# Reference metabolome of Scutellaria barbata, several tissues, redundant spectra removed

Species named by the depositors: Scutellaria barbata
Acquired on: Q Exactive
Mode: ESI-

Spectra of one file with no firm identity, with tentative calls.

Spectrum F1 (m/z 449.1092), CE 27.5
#1 108.022 [14]
#2 136.017 [17]
#3 137.025 [999] (C7H5O3-)
#4 138.028 [32]
Ion formula probably C21H21O11-. Confidence 0.85.

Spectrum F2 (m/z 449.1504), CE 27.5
#1 59.014 [37] (C2H3O2-)
#2 62.964 [264]
#3 78.959 [643] (O3P-)
#4 80.975 [331] (H2O3P-)
#5 83.050 [16]
#6 101.061 [27] (C5H9O2-)
#7 113.061 [27] (C6H9O2-)
#8 115.040 [76] (C5H7O3-)
#9 115.077 [33] (C6H11O2-)
#10 149.001 [147] (C4H6O4P-)
#11 179.012 [22]
#12 205.160 [74] (C14H21O-)
#13 242.983 [42] (C5H9O7P2-)
#14 285.126 [20]
#15 355.168 [173] (C18H28O5P- loss of CH3O3P)
#16 385.179 [219]
#17 386.182 [19]
#18 449.150 [999] (C19H31O8P2- (precursor))
Ion C19H31O8P2-, likely [M-H]- of C19H32O8P2; structure open. Confidence 0.71.

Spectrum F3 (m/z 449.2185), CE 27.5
#1 59.014 [999] (C2H3O2-)
#2 62.964 [63]
#3 73.030 [36]
#4 78.959 [159]
#5 80.975 [96]
#6 85.029 [51] (C4H5O2-)
#7 87.045 [22]
#8 108.022 [16]
#9 119.087 [25]
#10 149.001 [36]
#11 163.077 [83] (C10H11O2-)
#12 205.161 [17]
#13 229.160 [15]
#14 273.150 [214] (C17H21O3-)
#15 329.176 [30]
#16 355.168 [45]
#17 385.179 [54]
#18 389.196 [66]
Ion C24H33O8-, likely [M-H]- of C24H34O8; structure open. Confidence 0.82.

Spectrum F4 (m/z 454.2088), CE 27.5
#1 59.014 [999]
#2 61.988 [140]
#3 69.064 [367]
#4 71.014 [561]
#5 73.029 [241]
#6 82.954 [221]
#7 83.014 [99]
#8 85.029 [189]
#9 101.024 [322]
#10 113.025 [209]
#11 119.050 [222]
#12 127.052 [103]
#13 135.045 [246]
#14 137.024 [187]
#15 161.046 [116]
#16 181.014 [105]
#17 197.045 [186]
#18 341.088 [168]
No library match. No confident formula. Small ions: 161.046 C6H9O5-, 127.052 C5H7N2O2-, 113.025 C5H5O3-, 101.024 C4H5O3-, 85.029 C4H5O2-, 83.014 C4H3O2-, 73.029 C3H5O2-, 71.014 C3H3O2-, 59.014 C2H3O2-. Possible markers: 113.025 (hexuronic acid or hexose fragment).

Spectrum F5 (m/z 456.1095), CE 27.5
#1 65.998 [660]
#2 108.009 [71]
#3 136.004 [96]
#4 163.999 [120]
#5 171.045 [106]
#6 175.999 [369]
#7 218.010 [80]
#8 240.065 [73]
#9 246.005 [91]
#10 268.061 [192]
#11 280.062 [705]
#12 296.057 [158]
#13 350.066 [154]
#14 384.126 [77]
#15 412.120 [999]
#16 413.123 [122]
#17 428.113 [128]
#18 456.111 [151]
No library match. No confident formula. Losses from the precursor: CO2 to 412.120.

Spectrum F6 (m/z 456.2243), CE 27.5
#1 59.014 [999] (C2H3O2-)
#2 61.988 [163]
#3 65.003 [71] (C4HO-)
#4 71.014 [209] (C3H3O2-)
#5 73.030 [135] (C3H5O2-)
#6 85.030 [80] (C4H5O2-)
#7 96.961 [79]
#8 99.009 [227] (C4H3O3-)
#9 101.024 [110] (C4H5O3-)
#10 108.953 [74]
#11 113.025 [108] (C5H5O3-)
#12 119.050 [138] (C8H7O-)
#13 125.026 [69]
#14 128.035 [142] (C5H6NO3-)
#15 190.027 [71]
#16 191.056 [69] (C7H11O6-)
#17 249.056 [112] (C16H9O3-)
#18 337.072 [78]
Ion formula probably C22H34NO9-. Confidence 0.76.

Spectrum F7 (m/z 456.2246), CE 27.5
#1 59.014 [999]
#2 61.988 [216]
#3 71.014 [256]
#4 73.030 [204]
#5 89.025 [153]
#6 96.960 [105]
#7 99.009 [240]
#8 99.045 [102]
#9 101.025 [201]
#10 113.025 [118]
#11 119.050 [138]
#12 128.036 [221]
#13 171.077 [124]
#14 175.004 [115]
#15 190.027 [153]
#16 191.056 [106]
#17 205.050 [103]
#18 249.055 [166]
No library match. Ranked ion formulas (unconfirmed): C22H34NO9- (score 0.82, explains 88%). If C22H34NO9-: fragments: 249.055 C16H9O3-, 205.050 C11H9O4-, 191.056 C7H11O6-, 128.036 C5H6NO3-, 119.050 C8H7O-, 113.025 C5H5O3-, 101.025 C4H5O3-, 99.045 C5H7O2-, 99.009 C4H3O3-, 89.025 C3H5O3-, 73.030 C3H5O2-, 71.014 C3H3O2-, 59.014 C2H3O2-.

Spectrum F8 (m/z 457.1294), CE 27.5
#1 65.003 [201] (C4HO-)
#2 82.006 [72]
#3 110.001 [524]
#4 119.050 [93] (C8H7O-)
#5 136.988 [188]
#6 137.996 [121]
#7 164.983 [151]
#8 165.991 [343]
#9 171.045 [93] (C11H7O2-)
#10 173.061 [80] (C11H9O2-)
#11 241.051 [372] (C14H9O4-)
#12 243.066 [275] (C14H11O4-)
#13 269.046 [999] (C15H9O5-)
#14 270.053 [600] (C15H10O5-•)
#15 270.078 [86]
#16 308.069 [61]
#17 439.119 [168] (C27H19O6- loss of H2O)
#18 457.131 [348] (C27H21O7- (precursor))
Ion formula probably C27H21O7-. Confidence 0.81.

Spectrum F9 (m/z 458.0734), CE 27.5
#1 69.073 [370]
#2 75.009 [886] (C2H3O3-)
#3 103.004 [741] (C3H3O4-)
#4 113.025 [284] (C5H5O3-)
#5 150.020 [123] (C7H4NO3-)
#6 163.999 [141]
#7 190.986 [196]
#8 268.037 [694] (C15H8O5-•)
#9 268.062 [311] (C15H10NO4-)
#10 282.078 [398] (C16H12NO4-)
#11 283.060 [449]
#12 296.058 [321] (C16H10NO5-)
#13 310.072 [999] (C17H12NO5-)
#14 322.073 [145] (C18H12NO5-)
#15 338.067 [410] (C18H12NO6-)
#16 354.064 [139]
#17 356.077 [157] (C18H14NO7-)
#18 414.084 [332] (C20H16NO9- loss of CO2)
Ion formula probably C21H16NO11-. Confidence 0.68.

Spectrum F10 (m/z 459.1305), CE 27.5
#1 59.014 [85] (C2H3O2-)
#2 65.003 [48] (C4HO-)
#3 69.035 [31]
#4 83.014 [29]
#5 107.014 [79]
#6 115.040 [51] (C5H7O3-)
#7 132.022 [37]
#8 133.030 [937] (C8H5O2-)
#9 134.033 [38]
#10 151.004 [177]
#11 177.020 [38] (C9H5O4-)
#12 213.056 [40] (C13H9O3-)
#13 235.040 [26]
#14 253.052 [42] (C15H9O4-)
#15 255.067 [466] (C15H11O4-)
#16 256.070 [37]
#17 311.057 [48] (C17H11O6-)
#18 459.130 [999] (C23H23O10- (precursor))
Ion formula probably C23H23O10-. Confidence 0.84.

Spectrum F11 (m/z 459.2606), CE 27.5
#1 59.014 [999] (C2H3O2-)
#2 71.014 [150] (C3H3O2-)
#3 73.030 [63] (C3H5O2-)
#4 85.030 [67] (C4H5O2-)
#5 89.025 [50] (C3H5O3-)
#6 99.009 [21]
#7 101.024 [110] (C4H5O3-)
#8 113.025 [83] (C5H5O3-)
#9 133.030 [117] (C8H5O2-)
#10 135.045 [25]
#11 161.046 [43] (C6H9O5-)
#12 268.037 [50]
#13 283.062 [31]
#14 399.108 [28]
#15 399.240 [44] (C21H35O7- loss of C2H4O2)
#16 417.252 [45]
#17 423.223 [38]
#18 427.103 [122]
Ion C23H39O9-, likely [M-H]- of C23H40O9; structure open. Confidence 0.72.

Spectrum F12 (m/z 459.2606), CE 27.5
#1 59.014 [999] (C2H3O2-)
#2 71.014 [150] (C3H3O2-)
#3 73.030 [63] (C3H5O2-)
#4 85.030 [67] (C4H5O2-)
#5 89.025 [50] (C3H5O3-)
#6 99.009 [21]
#7 101.024 [110] (C4H5O3-)
#8 113.025 [83] (C5H5O3-)
#9 133.030 [117] (C8H5O2-)
#10 135.045 [25]
#11 161.046 [43] (C6H9O5-)
#12 268.037 [50]
#13 283.062 [31]
#14 399.108 [28]
#15 399.240 [44] (C21H35O7- loss of C2H4O2)
#16 417.252 [45]
#17 423.223 [38]
#18 427.103 [122]
Ion C23H39O9-, likely [M-H]- of C23H40O9; structure open. Confidence 0.72.

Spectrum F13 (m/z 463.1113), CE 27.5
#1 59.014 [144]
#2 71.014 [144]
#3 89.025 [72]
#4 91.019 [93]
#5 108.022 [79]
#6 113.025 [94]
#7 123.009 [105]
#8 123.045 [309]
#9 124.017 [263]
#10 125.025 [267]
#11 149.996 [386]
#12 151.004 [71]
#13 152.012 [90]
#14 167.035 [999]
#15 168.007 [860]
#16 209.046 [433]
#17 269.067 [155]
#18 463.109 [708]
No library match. Ranked ion formulas (unconfirmed): C19H19N4O10- (score 0.22, explains 100%). Small ions: 125.025 C6H5O3-, 123.045 C7H7O2-, 113.025 C5H5O3-, 89.025 C3H5O3-, 71.014 C3H3O2-, 59.014 C2H3O2-.

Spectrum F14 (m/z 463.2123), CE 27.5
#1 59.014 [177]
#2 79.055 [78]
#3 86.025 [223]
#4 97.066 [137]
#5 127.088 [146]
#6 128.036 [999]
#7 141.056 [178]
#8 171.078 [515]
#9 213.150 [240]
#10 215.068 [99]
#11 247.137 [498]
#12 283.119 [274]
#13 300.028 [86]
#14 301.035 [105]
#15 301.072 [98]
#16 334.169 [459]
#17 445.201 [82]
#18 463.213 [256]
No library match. Ranked ion formulas (unconfirmed): C20H35N2O8S- (score 0.31, explains 93%). Losses from the precursor: C5H7NO3 to 334.169. Small ions: 171.078 C7H11N2O3-, 141.056 C7H9O3-, 128.036 C5H6NO3-, 127.088 C6H11N2O-, 97.066 C6H9O-, 86.025 C3H4NO2-, 79.055 C6H7-, 59.014 C2H3O2-.

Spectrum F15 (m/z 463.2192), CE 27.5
#1 59.014 [55] (C2H3O2-)
#2 71.014 [28]
#3 80.027 [11]
#4 83.050 [44] (C5H7O-)
#5 89.025 [29]
#6 101.025 [31]
#7 113.025 [20]
#8 141.020 [20]
#9 161.046 [11]
#10 163.113 [35]
#11 165.129 [28]
#12 209.119 [999] (C12H17O3-)
#13 210.122 [47]
#14 227.129 [155] (C12H19O4-)
#15 253.093 [126] (C9H17O8-)
#16 287.055 [15]
#17 300.027 [39]
#18 301.035 [38]
Ion C21H35O11-, likely [M-H]- of C21H36O11; structure open. Confidence 0.86.
